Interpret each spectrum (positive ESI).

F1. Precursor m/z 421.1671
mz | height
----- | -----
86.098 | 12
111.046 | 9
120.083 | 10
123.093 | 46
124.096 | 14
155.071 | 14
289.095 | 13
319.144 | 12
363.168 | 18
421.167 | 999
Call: By mass alone: 123.093 C7H11N2+, 86.098 C5H12N+. Often a marker: 86.098 (leucine or isoleucine immonium); isomers are possible. Formula: undetermined. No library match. Retention 129 s.

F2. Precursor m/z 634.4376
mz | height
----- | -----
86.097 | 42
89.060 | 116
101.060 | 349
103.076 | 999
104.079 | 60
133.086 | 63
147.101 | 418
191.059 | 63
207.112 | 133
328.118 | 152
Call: Ion C29H64NO13+, likely [M+NH4]+ of C29H60O13; structure open. Likely class: Organooxygen compounds. (p = 0.72). Retention 216 s.
Peak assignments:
- m/z 89.060 C4H9O2+
- m/z 101.060 C5H9O2+
- m/z 103.076 C5H11O2+
- m/z 147.101 C7H15O3+

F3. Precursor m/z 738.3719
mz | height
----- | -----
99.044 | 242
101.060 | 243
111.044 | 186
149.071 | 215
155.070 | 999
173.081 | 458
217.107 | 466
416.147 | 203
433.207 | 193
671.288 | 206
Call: Formula candidates: C41H53N3NaO8+, score 0.10. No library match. Retention 302 s.

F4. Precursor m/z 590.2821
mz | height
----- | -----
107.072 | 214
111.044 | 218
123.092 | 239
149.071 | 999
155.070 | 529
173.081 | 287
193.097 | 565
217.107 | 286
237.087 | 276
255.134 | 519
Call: By mass alone: 123.092 C7H11N2+. Formula: undetermined. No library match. Retention 305 s.

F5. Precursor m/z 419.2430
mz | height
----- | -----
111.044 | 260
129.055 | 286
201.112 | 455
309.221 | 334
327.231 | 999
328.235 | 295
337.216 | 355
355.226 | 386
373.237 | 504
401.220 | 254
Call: [M+H]+ of C24H34O6; a weak lead is CC(C)C1=CC23CCC4C(C)(C(=O)O)CCCC4(C)C2CC1C(C(=O)O)C3C(=O)O or something close to it. (p = 0.51). Retention 320 s.
Chance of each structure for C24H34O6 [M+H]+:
- 0.20 CC(C)C1=CC23CCC4C(C)(C(=O)O)CCCC4(C)C2CC1C(C(=O)O)C3C(=O)O
- 0.04 CC(C)C1=CC23CCC4C(C)(C(=O)O)CCCC4(C)C2CC1C(OC=O)C3C(=O)O
- 0.76 none of these
Peak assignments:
- m/z 111.044 C6H7O2+
- m/z 129.055 C6H9O3+
- m/z 201.112 C10H17O4+
- m/z 309.221 C22H29O+
- m/z 327.231 C22H31O2+ (C2H4O4 lost)
- m/z 337.216 C23H29O2+ (CH6O4 lost)
- m/z 355.226 C23H31O3+ (CH2O2 + H2O lost)
- m/z 373.237 C23H33O4+ (CH2O2 lost)

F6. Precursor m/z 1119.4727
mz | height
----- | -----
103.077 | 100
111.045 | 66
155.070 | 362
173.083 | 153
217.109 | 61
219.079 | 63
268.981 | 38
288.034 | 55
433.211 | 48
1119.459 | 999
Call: By mass alone: 111.045 C6H7O2+, 103.077 C5H11O2+. Formula: undetermined. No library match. Retention 354 s.

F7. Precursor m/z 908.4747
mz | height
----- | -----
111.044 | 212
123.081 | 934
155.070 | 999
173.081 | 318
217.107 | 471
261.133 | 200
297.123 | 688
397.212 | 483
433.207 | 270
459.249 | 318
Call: Formula: undetermined. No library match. Retention 384 s.

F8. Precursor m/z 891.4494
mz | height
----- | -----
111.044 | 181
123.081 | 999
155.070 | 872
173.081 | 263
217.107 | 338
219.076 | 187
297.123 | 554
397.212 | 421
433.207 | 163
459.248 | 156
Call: Formula: undetermined. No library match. Retention 386 s.

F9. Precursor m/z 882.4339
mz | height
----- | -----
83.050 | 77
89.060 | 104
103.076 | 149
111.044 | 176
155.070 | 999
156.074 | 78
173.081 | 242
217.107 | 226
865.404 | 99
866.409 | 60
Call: Ion C40H68NO20+, likely [M+NH4]+ of C40H64O20; structure open. (p = 0.90). Retention 393 s.
Peak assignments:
- m/z 83.050 C5H7O+
- m/z 89.060 C4H9O2+
- m/z 103.076 C5H11O2+
- m/z 111.044 C6H7O2+
- m/z 173.081 C8H13O4+
- m/z 217.107 C10H17O5+
- m/z 865.404 C40H65O20+ (NH3 lost)
- m/z 866.409 C39H64NO20+ (CH4 lost)

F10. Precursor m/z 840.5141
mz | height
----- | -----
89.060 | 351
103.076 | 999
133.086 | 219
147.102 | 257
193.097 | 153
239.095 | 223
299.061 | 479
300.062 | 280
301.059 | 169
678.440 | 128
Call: By mass alone: 89.060 C4H9O2+. Often a marker: 89.060 (polyethylene glycol unit); isomers are possible. Formula: undetermined. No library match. Retention 451 s.

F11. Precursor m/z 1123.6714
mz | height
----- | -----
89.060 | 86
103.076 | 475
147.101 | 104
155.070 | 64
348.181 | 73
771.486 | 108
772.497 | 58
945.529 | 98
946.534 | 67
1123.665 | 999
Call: By mass alone: 89.060 C4H9O2+. Often a marker: 89.060 (polyethylene glycol unit); isomers are possible. Formula: undetermined. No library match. Retention 527 s.

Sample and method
Sample origin: Homo sapiens
Acquired on: Q Exactive
Study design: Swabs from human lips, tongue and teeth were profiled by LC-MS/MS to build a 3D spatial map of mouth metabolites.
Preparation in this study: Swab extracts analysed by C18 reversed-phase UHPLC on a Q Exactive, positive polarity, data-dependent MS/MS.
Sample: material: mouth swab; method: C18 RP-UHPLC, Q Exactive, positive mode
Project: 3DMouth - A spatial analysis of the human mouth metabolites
Tags: Human, Swab, Mouth, Teeth
